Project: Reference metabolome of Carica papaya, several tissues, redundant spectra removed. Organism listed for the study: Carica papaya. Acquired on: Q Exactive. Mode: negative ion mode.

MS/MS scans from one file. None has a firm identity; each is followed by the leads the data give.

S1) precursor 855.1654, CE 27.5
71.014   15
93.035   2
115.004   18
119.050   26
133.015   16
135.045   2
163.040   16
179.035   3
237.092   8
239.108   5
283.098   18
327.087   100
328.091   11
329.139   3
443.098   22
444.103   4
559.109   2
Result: Small ions: 115.004 C4H3O4-, 71.014 C3H3O2-. Formula: undetermined. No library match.

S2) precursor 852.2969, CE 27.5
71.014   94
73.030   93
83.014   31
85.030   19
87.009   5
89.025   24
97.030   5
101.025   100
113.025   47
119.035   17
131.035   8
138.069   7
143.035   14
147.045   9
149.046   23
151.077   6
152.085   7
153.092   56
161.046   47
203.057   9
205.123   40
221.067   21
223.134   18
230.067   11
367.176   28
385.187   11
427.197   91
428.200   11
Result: Small ions: 113.025 C5H5O3-, 101.025 C4H5O3-, 97.030 C5H5O2-, 89.025 C3H5O3-, 85.030 C4H5O2-, 83.014 C4H3O2-, 73.030 C3H5O2-, 71.014 C3H3O2-. Formula: undetermined. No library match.

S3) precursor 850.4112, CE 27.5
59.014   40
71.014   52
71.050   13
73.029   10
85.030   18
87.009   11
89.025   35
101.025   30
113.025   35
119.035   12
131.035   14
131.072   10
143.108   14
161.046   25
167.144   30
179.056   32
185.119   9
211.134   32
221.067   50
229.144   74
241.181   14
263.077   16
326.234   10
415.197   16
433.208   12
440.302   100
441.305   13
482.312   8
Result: Small ions: 143.108 C8H15O2-, 131.072 C6H11O3-, 113.025 C5H5O3-, 101.025 C4H5O3-, 89.025 C3H5O3-, 87.009 C3H3O3-, 85.030 C4H5O2-, 73.029 C3H5O2-, 71.014 C3H3O2-, 59.014 C2H3O2-. Formula: undetermined. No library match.

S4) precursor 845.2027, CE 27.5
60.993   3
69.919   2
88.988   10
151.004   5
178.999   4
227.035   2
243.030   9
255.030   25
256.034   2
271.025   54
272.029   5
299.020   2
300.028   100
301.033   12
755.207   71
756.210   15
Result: Likely formula C34H40O22 ([M+HCOO]-, ion C35H41O24-). Class: Flavonoids. (p = 0.89).
Fragment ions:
  m/z 88.988 C2HO4-
  m/z 243.030 C13H7O5-
  m/z 300.028 C15H8O7-•
  m/z 755.207 C33H39O20- (C2H2O4 lost)

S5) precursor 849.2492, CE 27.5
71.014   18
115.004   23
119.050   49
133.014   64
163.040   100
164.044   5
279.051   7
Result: Small ions: 115.004 C4H3O4-, 71.014 C3H3O2-. Formula: undetermined. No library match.

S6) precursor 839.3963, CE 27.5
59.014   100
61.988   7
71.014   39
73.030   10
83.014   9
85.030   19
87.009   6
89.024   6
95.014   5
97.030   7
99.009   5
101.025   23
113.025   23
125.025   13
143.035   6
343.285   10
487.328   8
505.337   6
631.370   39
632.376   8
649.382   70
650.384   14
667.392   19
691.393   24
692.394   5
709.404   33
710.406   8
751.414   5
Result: Best ion formula, uncertain: C38H63O20-. (p = 0.73).
Fragment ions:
  m/z 59.014 C2H3O2-
  m/z 71.014 C3H3O2-
  m/z 73.030 C3H5O2-
  m/z 83.014 C4H3O2-
  m/z 85.030 C4H5O2-
  m/z 87.009 C3H3O3-
  m/z 89.024 C3H5O3-
  m/z 95.014 C5H3O2-
  m/z 97.030 C5H5O2-
  m/z 99.009 C4H3O3-
  m/z 101.025 C4H5O3-
  m/z 113.025 C5H5O3-
  m/z 125.025 C6H5O3-
  m/z 143.035 C6H7O4-
  m/z 343.285 C20H39O4-
  m/z 487.328 C26H47O8-
  m/z 505.337 C26H49O9-
  m/z 631.370 C32H55O12-
  m/z 649.382 C32H57O13-
  m/z 667.392 C32H59O14-
  m/z 691.393 C34H59O14-
  m/z 709.404 C34H61O15-
  m/z 751.414 C36H63O16- (C2O4 lost)

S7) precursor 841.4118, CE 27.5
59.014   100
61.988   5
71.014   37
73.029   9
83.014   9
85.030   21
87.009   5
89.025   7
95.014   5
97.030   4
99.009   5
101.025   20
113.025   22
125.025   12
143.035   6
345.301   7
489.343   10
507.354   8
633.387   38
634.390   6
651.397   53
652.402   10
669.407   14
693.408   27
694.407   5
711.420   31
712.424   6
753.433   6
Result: Best ion formula, uncertain: C38H65O20-. (p = 0.81).
Fragment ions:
  m/z 59.014 C2H3O2-
  m/z 71.014 C3H3O2-
  m/z 73.029 C3H5O2-
  m/z 83.014 C4H3O2-
  m/z 85.030 C4H5O2-
  m/z 87.009 C3H3O3-
  m/z 89.025 C3H5O3-
  m/z 95.014 C5H3O2-
  m/z 99.009 C4H3O3-
  m/z 101.025 C4H5O3-
  m/z 113.025 C5H5O3-
  m/z 125.025 C6H5O3-
  m/z 143.035 C6H7O4-
  m/z 345.301 C20H41O4-
  m/z 489.343 C26H49O8-
  m/z 507.354 C26H51O9-
  m/z 633.387 C32H57O12-
  m/z 651.397 C32H59O13-
  m/z 669.407 C32H61O14-
  m/z 693.408 C34H61O14-
  m/z 711.420 C34H63O15-

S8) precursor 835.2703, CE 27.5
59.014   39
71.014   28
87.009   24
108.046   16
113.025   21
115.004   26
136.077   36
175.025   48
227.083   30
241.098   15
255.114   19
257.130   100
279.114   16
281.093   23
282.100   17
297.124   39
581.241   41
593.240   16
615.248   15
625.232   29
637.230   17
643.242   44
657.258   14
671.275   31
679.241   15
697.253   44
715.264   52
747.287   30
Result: Small ions: 136.077 C8H10NO-, 115.004 C4H3O4-, 113.025 C5H5O3-, 108.046 C6H6NO-, 87.009 C3H3O3-, 71.014 C3H3O2-, 59.014 C2H3O2-. Formula: undetermined. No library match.

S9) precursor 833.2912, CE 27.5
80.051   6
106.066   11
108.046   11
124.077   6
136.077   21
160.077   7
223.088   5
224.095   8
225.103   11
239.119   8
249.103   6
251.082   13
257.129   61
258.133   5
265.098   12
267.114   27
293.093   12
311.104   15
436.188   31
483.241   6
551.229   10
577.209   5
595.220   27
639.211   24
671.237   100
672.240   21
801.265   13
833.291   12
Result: Mass differences fit CH4O to 801.265. Small ions: 136.077 C8H10NO-, 124.077 C7H10NO-, 108.046 C6H6NO-, 106.066 C7H8N-, 80.051 C5H6N-. Formula: undetermined. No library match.

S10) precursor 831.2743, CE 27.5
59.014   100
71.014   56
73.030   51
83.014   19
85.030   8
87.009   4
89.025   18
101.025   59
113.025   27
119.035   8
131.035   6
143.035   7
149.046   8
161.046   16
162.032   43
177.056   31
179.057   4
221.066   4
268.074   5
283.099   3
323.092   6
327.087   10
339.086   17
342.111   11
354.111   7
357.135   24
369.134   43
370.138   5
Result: Small ions: 113.025 C5H5O3-, 101.025 C4H5O3-, 89.025 C3H5O3-, 85.030 C4H5O2-, 83.014 C4H3O2-, 73.030 C3H5O2-, 71.014 C3H3O2-, 59.014 C2H3O2-. Formula: undetermined. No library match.

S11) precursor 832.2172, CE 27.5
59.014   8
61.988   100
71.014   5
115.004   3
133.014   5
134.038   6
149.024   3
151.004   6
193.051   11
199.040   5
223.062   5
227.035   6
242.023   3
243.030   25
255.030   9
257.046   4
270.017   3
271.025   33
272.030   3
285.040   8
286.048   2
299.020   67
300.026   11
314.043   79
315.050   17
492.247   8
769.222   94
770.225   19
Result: Small ions: 71.014 C3H3O2-, 59.014 C2H3O2-. Formula: undetermined. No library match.

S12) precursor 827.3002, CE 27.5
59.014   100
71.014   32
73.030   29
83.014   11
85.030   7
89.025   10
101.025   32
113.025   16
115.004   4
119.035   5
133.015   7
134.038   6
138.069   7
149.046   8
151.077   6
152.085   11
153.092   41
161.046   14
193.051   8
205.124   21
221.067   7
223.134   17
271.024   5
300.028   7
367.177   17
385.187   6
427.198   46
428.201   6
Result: Small ions: 113.025 C5H5O3-, 101.025 C4H5O3-, 89.025 C3H5O3-, 85.030 C4H5O2-, 83.014 C4H3O2-, 73.030 C3H5O2-, 71.014 C3H3O2-, 59.014 C2H3O2-. Formula: undetermined. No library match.

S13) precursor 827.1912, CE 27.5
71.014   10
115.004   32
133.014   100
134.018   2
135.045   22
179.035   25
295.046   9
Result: Small ions: 115.004 C4H3O4-, 71.014 C3H3O2-. Formula: undetermined. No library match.

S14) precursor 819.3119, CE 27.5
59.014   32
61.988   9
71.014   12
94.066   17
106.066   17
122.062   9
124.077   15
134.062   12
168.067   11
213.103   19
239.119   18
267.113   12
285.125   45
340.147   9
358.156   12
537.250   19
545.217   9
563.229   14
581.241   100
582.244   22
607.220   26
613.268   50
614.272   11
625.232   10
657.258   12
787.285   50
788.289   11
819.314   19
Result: Mass differences fit CH4O to 787.285. Small ions: 168.067 C8H10NO3-, 124.077 C7H10NO-, 122.062 C7H8NO-, 106.066 C7H8N-, 94.066 C6H8N-, 71.014 C3H3O2-, 59.014 C2H3O2-. Formula: undetermined. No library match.

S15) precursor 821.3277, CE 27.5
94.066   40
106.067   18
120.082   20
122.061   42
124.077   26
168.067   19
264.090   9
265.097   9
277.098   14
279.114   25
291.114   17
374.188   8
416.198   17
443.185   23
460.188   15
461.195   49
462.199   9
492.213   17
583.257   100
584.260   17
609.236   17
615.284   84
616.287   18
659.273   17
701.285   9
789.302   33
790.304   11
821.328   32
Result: Mass differences fit CH4O to 789.302. Small ions: 124.077 C7H10NO-, 122.061 C7H8NO-, 120.082 C8H10N-, 106.067 C7H8N-, 94.066 C6H8N-. Formula: undetermined. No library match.

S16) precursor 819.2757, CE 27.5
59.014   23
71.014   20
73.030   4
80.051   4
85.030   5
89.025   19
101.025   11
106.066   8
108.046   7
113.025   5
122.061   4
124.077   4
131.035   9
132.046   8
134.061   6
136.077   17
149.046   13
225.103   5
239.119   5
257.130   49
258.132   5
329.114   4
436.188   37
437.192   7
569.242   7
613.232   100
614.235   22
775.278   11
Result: Small ions: 136.077 C8H10NO-, 108.046 C6H6NO-, 106.066 C7H8N-, 101.025 C4H5O3-, 89.025 C3H5O3-, 71.014 C3H3O2-, 59.014 C2H3O2-. Formula: undetermined. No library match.

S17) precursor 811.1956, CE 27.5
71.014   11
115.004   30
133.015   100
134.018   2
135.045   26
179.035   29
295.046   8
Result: Small ions: 115.004 C4H3O4-, 71.014 C3H3O2-. Formula: undetermined. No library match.

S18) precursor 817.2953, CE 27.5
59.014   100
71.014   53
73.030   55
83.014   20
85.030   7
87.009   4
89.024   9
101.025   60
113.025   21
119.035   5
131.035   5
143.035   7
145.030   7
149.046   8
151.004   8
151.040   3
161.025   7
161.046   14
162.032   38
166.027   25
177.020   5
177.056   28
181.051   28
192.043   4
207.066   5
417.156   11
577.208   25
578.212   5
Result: Likely formula C39H48O16 ([M+HCOO]-, ion C40H49O18-). (p = 0.71).
Fragment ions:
  m/z 59.014 C2H3O2-
  m/z 71.014 C3H3O2-
  m/z 73.030 C3H5O2-
  m/z 83.014 C4H3O2-
  m/z 85.030 C4H5O2-
  m/z 89.024 C3H5O3-
  m/z 101.025 C4H5O3-
  m/z 113.025 C5H5O3-
  m/z 119.035 C4H7O4-
  m/z 131.035 C5H7O4-
  m/z 143.035 C6H7O4-
  m/z 145.030 C9H5O2-
  m/z 149.046 C5H9O5-
  m/z 161.025 C9H5O3-
  m/z 161.046 C6H9O5-
  m/z 162.032 C9H6O3-•
  m/z 166.027 C8H6O4-•
  m/z 177.020 C9H5O4-
  m/z 177.056 C10H9O3-
  m/z 181.051 C9H9O4-
  m/z 207.066 C11H11O4-
  m/z 417.156 C22H25O8-
  m/z 577.208 C32H33O10-

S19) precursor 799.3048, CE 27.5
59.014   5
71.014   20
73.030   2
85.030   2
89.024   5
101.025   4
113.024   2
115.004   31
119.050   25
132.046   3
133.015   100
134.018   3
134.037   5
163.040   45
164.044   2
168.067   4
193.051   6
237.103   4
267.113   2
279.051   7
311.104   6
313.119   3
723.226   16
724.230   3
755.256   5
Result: Best ion formula, uncertain: C37H51O19-. (p = 0.68).
Fragment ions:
  m/z 59.014 C2H3O2-
  m/z 71.014 C3H3O2-
  m/z 89.024 C3H5O3-
  m/z 115.004 C4H3O4-
  m/z 119.050 C8H7O-
  m/z 133.015 C4H5O5-
  m/z 163.040 C9H7O3-
  m/z 193.051 C10H9O4-
  m/z 279.051 C13H11O7-
